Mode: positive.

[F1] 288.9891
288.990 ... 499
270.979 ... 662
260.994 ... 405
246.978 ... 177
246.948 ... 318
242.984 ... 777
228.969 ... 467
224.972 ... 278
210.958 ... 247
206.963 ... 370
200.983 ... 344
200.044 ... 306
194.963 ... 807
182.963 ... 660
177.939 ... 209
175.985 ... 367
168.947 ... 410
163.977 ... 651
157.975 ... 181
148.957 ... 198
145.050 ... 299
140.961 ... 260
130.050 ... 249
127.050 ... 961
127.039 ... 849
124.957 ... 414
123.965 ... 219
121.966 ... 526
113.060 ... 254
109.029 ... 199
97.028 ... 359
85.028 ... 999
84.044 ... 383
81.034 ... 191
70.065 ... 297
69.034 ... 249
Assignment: Likely inorganic or metal-containing ion. Retention time: 0.4 min.

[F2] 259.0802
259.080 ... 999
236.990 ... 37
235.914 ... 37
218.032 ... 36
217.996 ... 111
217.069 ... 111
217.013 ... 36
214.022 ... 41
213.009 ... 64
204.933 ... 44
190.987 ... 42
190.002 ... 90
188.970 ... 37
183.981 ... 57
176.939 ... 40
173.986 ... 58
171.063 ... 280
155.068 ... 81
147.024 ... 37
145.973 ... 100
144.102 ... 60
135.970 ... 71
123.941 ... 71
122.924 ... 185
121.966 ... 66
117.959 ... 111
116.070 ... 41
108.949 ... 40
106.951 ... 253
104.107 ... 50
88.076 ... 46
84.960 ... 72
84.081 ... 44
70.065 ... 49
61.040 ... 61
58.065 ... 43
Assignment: Precursor loses C2H2O to 217.069, C2H7N to 214.022. Low-mass fragments fit 116.070 C5H10NO2+, 88.076 C4H10NO+, 84.081 C5H10N+, 70.065 C4H8N+, 58.065 C3H8N+. Retention time: 0.3 min.

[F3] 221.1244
221.127 ... 22
203.081 ... 34
198.018 ... 44
185.081 ... 24
176.091 ... 20
175.087 ... 335
158.060 ... 128
157.076 ... 40
132.044 ... 24
130.086 ... 45 (C6H12NO2+ loss of CH5N3O2)
130.065 ... 69
130.050 ... 28
123.964 ... 34
121.966 ... 41
117.066 ... 41 (C4H9N2O2+)
105.066 ... 999 (C3H9N2O2+)
91.054 ... 187
87.044 ... 37
86.096 ... 25
74.060 ... 37
62.060 ... 285 (C2H8NO+)
Assignment: Ion formula probably C7H17N4O4+. Retention time: 0.4 min.

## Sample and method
Source given for the study: built environment
MS platform: Q Exactive
Material: metal surface swab
Method: C18 positive ESI Q Exactive Plus
Surface location: building_door_handle
Extract: 50% ethanol
Setting: teaching building
Dataset: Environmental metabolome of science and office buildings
